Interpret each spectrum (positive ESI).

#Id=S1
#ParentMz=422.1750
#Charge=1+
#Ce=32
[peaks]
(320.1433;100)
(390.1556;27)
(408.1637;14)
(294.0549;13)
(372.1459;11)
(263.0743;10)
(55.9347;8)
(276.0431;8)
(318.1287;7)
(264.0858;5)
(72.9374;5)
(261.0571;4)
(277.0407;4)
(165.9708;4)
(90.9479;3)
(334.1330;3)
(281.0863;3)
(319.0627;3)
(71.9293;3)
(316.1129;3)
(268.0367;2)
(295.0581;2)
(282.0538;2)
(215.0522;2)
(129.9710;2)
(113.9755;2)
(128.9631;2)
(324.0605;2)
Likely iron adduct ion: FeC16H35N4O3Cl+. Estimated probability 0.69. Observed at 12.4 min.

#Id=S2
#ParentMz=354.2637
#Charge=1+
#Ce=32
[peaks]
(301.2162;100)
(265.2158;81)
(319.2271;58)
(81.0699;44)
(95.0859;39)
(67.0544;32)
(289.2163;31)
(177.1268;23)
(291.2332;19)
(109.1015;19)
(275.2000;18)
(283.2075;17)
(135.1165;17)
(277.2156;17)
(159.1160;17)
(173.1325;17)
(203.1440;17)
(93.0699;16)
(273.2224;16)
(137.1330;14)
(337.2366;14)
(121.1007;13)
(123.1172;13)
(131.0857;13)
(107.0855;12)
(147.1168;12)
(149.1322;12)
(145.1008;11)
Tentatively Prostaglandin A1, CCCCCC(O)C=CC1C=CC(=O)C1CCCCCCC(=O)O (C20H32O4, [M+NH4]+). Estimated probability 0.59. Observed at 12.4 min.
Assigned peaks: m/z 337.2366 C20H33O4+ (loss of NH3) | m/z 319.2271 C20H31O3+ (loss of H2O + NH3) | m/z 301.2162 C20H29O2+ (loss of 2 H2O + NH3) | m/z 289.2163 C19H29O2+ (loss of CH7NO2) | m/z 277.2156 C18H29O2+ (loss of C2H7NO2) | m/z 275.2000 C18H27O2+ (loss of C2H9NO2) | m/z 273.2224 C19H29O+ (loss of CH7NO3) | m/z 265.2158 C17H29O2+ (loss of C3H7NO2) | m/z 177.1268 C12H17O+ | m/z 173.1325 C13H17+ | m/z 149.1322 C11H17+ | m/z 147.1168 C11H15+ | m/z 145.1008 C11H13+ | m/z 137.1330 C10H17+ | m/z 135.1165 C10H15+ | m/z 131.0857 C10H11+ | m/z 123.1172 C9H15+ | m/z 121.1007 C9H13+ | m/z 109.1015 C8H13+ | m/z 107.0855 C8H11+ | m/z 95.0859 C7H11+ | m/z 93.0699 C7H9+ | m/z 81.0699 C6H9+ | m/z 67.0544 C5H7+
Ranked candidates for C20H32O4 [M+NH4]+: Prostaglandin A1, CCCCCC(O)C=CC1C=CC(=O)C1CCCCCCC(=O)O 0.59 | Bicyclo Prostaglandin E1, CCCCC1C(=O)CCC2C(CCCCCCC(=O)O)C(=O)CC12 0.23 | CCCCCCC#CC1C(O)CC(=O)C1CCCCCCC(=O)O 0.06 | CCCCCC1=CCC2C(CC(=O)C2CCCCCCC(=O)O)O1 0.04 | something else 0.08

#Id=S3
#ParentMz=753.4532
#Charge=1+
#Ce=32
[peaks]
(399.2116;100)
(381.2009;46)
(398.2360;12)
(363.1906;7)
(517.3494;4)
Formula: undetermined. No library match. Observed at 12.4 min.

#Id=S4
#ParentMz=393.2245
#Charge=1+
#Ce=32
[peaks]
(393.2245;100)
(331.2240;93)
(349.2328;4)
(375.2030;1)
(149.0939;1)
Best ion formula, uncertain: C20H34NaO6+. Estimated probability 0.73. Observed at 12.4 min.
Assigned peaks: m/z 393.2245 C20H34NaO6+ (precursor) | m/z 331.2240 C19H32NaO3+ (loss of CH2O3)

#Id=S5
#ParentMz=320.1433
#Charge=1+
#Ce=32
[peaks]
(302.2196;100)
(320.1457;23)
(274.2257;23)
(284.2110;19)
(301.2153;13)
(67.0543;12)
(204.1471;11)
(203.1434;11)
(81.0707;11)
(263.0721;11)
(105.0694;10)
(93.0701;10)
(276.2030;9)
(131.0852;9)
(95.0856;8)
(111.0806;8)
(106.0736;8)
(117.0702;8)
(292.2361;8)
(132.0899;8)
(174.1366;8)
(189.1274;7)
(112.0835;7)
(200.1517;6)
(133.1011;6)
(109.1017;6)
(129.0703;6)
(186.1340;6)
Low-mass fragments fit 133.1011 C10H13+, 131.0852 C10H11+, 129.0703 C10H9+, 117.0702 C9H9+, 111.0806 C7H11O+, 109.1017 C8H13+, 105.0694 C8H9+, 95.0856 C7H11+, 93.0701 C7H9+, 67.0543 C5H7+. Formula: undetermined. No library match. The spectrum may be mixed. Observed at 12.4 min.

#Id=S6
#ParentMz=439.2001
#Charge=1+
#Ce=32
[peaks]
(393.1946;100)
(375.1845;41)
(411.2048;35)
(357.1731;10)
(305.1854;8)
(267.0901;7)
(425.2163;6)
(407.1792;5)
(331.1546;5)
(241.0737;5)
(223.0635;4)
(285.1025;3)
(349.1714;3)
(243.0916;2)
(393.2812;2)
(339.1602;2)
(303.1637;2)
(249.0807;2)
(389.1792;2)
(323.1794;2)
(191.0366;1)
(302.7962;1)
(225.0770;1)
Losses from the precursor: CO to 411.2048, CH2O2 to 393.1946, CH2O2 + H2O to 375.1845. Formula: undetermined. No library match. Observed at 12.4 min.

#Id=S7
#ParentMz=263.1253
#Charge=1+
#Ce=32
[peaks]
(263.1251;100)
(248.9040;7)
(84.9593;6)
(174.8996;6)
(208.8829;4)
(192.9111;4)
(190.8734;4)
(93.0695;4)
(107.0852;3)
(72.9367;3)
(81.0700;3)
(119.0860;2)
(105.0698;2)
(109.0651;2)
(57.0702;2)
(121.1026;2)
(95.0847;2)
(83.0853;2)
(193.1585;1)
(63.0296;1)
Reads as inorganic or metal-containing ion. Estimated probability 0.80. The spectrum may be mixed. Observed at 12.4 min.

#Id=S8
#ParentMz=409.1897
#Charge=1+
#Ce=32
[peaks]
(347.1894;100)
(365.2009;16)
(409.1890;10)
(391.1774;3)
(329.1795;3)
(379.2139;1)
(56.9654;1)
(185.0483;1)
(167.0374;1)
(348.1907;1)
Losses from the precursor: CO2 to 365.2009. Candidate ion formulas, none certain: C18H33O8S+ 0.13. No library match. Observed at 12.4 min.

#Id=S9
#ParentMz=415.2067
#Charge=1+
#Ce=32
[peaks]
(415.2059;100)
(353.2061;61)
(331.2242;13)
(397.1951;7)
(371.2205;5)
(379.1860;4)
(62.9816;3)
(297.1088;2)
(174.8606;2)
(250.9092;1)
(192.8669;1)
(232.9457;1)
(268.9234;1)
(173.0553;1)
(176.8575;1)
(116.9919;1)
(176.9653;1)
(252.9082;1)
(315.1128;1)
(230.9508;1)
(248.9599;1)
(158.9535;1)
Formula: undetermined. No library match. Observed at 12.4 min.

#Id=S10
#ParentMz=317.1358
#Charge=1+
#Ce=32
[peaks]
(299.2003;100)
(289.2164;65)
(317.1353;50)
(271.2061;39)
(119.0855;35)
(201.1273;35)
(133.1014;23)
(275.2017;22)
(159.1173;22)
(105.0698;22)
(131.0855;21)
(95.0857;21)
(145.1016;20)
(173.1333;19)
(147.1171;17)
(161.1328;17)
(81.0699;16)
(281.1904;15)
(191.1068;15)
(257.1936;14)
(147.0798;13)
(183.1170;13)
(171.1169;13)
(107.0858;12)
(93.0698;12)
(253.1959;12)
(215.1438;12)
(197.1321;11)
Likely formula C16H22O5 ([M+Na]+, ion C16H22NaO5+). Estimated probability 0.81. The spectrum may be mixed. Observed at 12.4 min.
Assigned peaks: m/z 317.1353 C16H22NaO5+ (precursor) | m/z 215.1438 C15H19O+ | m/z 201.1273 C14H17O+ | m/z 197.1321 C15H17+ | m/z 191.1068 C12H15O2+ | m/z 183.1170 C14H15+ | m/z 173.1333 C13H17+ | m/z 171.1169 C13H15+ | m/z 161.1328 C12H17+ | m/z 159.1173 C12H15+ | m/z 147.1171 C11H15+ | m/z 147.0798 C10H11O+ | m/z 145.1016 C11H13+ | m/z 133.1014 C10H13+ | m/z 131.0855 C10H11+ | m/z 119.0855 C9H11+ | m/z 107.0858 C8H11+ | m/z 105.0698 C8H9+ | m/z 95.0857 C7H11+ | m/z 93.0698 C7H9+ | m/z 81.0699 C6H9+

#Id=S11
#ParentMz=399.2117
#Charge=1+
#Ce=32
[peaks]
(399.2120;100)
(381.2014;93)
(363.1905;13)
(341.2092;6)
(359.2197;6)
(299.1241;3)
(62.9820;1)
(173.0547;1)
Losses from the precursor: H2O to 381.2014, 2 H2O to 363.1905. Formula: undetermined. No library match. Observed at 12.4 min.

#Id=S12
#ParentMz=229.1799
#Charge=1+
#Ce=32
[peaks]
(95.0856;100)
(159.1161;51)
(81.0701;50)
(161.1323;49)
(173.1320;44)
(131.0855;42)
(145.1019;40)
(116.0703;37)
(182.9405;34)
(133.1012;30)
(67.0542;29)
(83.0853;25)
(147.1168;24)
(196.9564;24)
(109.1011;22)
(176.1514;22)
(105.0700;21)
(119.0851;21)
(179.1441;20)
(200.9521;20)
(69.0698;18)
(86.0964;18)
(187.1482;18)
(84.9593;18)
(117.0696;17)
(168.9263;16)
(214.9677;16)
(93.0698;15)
Low-mass fragments fit 109.1011 C8H13+, 95.0856 C7H11+, 83.0853 C6H11+, 81.0701 C6H9+, 69.0698 C5H9+, 67.0542 C5H7+. Formula: undetermined. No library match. The spectrum may be mixed. Observed at 12.3 min.

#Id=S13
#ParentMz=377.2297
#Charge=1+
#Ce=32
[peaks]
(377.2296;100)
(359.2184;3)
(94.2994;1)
Tentatively dinoprost, CCCCCC(O)C=CC1C(O)CC(O)C1CC=CCCCC(=O)O (C20H34O5, [M+Na]+). This scan alone may not settle the call. Estimated probability 0.60. Observed at 12.4 min.
Assigned peaks: m/z 377.2296 C20H34NaO5+ (precursor) | m/z 359.2184 C20H32NaO4+ (loss of H2O)
Ranked candidates for C20H34O5 [M+Na]+: dinoprost, CCCCCC(O)C=CC1C(O)CC(O)C1CC=CCCCC(=O)O 0.60 | 5-F2c-IsoP, CCCCCC=CCC1C(O)CC(O)C1C=CC(O)CCCC(=O)O 0.07 | CCC(O)C=CC1C(O)CC(O)C1CC=CCCCCCCC(=O)O 0.05 | 11-epi-8-F2t-IsoP, CCCCCC1C(O)CC(O)C1C=CC(O)CC=CCCCC(=O)O 0.05 | CCCCCC=CCC(O)C=CC1C(O)CC(O)C1CCCC(=O)O 0.04 | something else 0.19

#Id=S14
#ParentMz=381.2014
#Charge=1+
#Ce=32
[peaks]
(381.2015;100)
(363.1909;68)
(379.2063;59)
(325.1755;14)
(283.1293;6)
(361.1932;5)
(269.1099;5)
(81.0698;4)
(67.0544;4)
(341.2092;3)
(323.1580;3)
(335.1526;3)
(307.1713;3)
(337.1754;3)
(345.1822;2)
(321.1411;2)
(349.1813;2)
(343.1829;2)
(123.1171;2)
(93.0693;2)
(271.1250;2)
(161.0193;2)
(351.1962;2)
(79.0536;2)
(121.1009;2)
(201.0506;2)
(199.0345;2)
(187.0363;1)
Losses from the precursor: H2O to 363.1909. Low-mass fragments fit 81.0698 C6H9+, 67.0544 C5H7+. Formula: undetermined. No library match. Observed at 12.4 min.

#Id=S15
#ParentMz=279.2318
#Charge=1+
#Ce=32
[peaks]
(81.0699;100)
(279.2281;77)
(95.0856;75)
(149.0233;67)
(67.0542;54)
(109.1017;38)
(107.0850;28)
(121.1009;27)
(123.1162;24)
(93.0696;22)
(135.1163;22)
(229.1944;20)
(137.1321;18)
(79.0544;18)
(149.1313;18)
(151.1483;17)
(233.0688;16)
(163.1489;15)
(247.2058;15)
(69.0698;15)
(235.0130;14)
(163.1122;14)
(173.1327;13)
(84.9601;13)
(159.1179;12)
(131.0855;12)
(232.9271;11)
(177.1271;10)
Losses from the precursor: CH4O to 247.2058. Low-mass fragments fit 163.1122 C11H15O+, 151.1483 C11H19+, 137.1321 C10H17+, 121.1009 C9H13+, 109.1017 C8H13+, 107.0850 C8H11+, 95.0856 C7H11+, 93.0696 C7H9+, 81.0699 C6H9+, 79.0544 C6H7+, 69.0698 C5H9+, 67.0542 C5H7+. Formula: undetermined. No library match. Observed at 12.4 min.

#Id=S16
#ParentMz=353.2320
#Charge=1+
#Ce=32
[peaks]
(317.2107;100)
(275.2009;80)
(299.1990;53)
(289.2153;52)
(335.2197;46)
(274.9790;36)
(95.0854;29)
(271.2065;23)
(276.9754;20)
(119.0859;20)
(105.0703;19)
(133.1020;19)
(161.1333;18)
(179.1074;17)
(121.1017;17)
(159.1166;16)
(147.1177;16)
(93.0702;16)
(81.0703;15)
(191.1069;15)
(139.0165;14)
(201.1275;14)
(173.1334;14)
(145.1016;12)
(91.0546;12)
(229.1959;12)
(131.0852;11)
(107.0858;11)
Likely formula C20H32O5 ([M+H]+, ion C20H33O5+). Estimated probability 0.82. Observed at 12.4 min.
Assigned peaks: m/z 317.2107 C20H29O3+ (loss of 2 H2O) | m/z 275.2009 C18H27O2+ (loss of C2H6O3) | m/z 271.2065 C19H27O+ (loss of CH6O4) | m/z 229.1959 C17H25+ | m/z 191.1069 C12H15O2+ | m/z 179.1074 C11H15O2+ | m/z 173.1334 C13H17+ | m/z 161.1333 C12H17+ | m/z 159.1166 C12H15+ | m/z 147.1177 C11H15+ | m/z 145.1016 C11H13+ | m/z 133.1020 C10H13+ | m/z 131.0852 C10H11+ | m/z 121.1017 C9H13+ | m/z 119.0859 C9H11+ | m/z 107.0858 C8H11+ | m/z 105.0703 C8H9+ | m/z 95.0854 C7H11+ | m/z 93.0702 C7H9+ | m/z 91.0546 C7H7+ | m/z 81.0703 C6H9+

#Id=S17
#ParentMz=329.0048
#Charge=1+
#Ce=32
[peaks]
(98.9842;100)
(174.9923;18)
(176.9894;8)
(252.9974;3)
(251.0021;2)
Best ion formula, uncertain: C9H19Cl3O4P+. The selected precursor is its M+2 isotope peak. Estimated probability 0.78. Observed at 12.4 min.

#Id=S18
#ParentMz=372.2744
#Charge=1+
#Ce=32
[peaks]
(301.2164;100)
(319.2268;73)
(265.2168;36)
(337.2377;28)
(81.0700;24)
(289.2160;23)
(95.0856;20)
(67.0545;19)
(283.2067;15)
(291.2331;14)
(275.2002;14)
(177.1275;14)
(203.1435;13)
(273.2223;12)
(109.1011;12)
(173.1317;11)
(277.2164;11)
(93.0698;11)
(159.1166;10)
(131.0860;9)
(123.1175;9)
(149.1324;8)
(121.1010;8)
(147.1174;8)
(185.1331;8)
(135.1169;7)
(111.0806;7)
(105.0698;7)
Likely formula C20H34O5 ([M+NH4]+, ion C20H38NO5+). Estimated probability 1.00. Observed at 12.4 min.
Assigned peaks: m/z 337.2377 C20H33O4+ (loss of H2O + NH3) | m/z 319.2268 C20H31O3+ (loss of 2 H2O + NH3) | m/z 301.2164 C20H29O2+ (loss of H9NO3) | m/z 291.2331 C19H31O2+ (loss of CH7NO3) | m/z 289.2160 C19H29O2+ (loss of CH9NO3) | m/z 283.2067 C20H27O+ (loss of H11NO4) | m/z 277.2164 C18H29O2+ (loss of C2H9NO3) | m/z 275.2002 C18H27O2+ (loss of C2H11NO3) | m/z 273.2223 C19H29O+ (loss of CH9NO4) | m/z 265.2168 C17H29O2+ | m/z 203.1435 C14H19O+ | m/z 185.1331 C14H17+ | m/z 177.1275 C12H17O+ | m/z 173.1317 C13H17+ | m/z 159.1166 C12H15+ | m/z 149.1324 C11H17+ | m/z 147.1174 C11H15+ | m/z 135.1169 C10H15+ | m/z 131.0860 C10H11+ | m/z 123.1175 C9H15+ | m/z 121.1010 C9H13+ | m/z 111.0806 C7H11O+ | m/z 109.1011 C8H13+ | m/z 105.0698 C8H9+ | m/z 95.0856 C7H11+ | m/z 93.0698 C7H9+ | m/z 81.0700 C6H9+ | m/z 67.0545 C5H7+
Ranked candidates for C20H34O5 [M+NH4]+: alprostadil, CCCCCC(O)C=CC1C(O)CC(=O)C1CCCCCCC(=O)O 0.30 | CCCCCC1C(=O)CC(O)C1C=CC(O)CCCCCCC(=O)O 0.06 | Prostaglandin H1, CCCCCC(O)C=CC1C2CC(OO2)C1CCCCCCC(=O)O 0.05 | CCCCCC(O)C=CC1CC(O)C(=O)C1CCCCCCC(=O)O 0.05 | something else 0.54

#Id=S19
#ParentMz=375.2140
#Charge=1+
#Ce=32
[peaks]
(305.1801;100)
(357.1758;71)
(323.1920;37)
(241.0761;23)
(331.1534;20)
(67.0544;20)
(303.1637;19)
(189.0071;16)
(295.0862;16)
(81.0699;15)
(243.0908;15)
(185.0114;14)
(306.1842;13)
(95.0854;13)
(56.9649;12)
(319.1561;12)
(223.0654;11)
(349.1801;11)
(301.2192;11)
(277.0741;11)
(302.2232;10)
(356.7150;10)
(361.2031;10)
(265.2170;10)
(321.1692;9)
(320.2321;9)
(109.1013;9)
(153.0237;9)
Composition C20H32NaO5+; not identified further. This scan alone may not settle the call. The spectrum may be mixed. Observed at 12.4 min.

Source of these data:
Species: Homo sapiens
Instrument: Thermo Q Exactive HF-X Orbitrap
Preparation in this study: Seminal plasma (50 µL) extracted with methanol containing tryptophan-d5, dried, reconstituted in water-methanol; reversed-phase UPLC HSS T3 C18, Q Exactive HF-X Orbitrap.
Clinical group: normal semen quality
Material: seminal plasma
Birth outcome: Live birth
Sample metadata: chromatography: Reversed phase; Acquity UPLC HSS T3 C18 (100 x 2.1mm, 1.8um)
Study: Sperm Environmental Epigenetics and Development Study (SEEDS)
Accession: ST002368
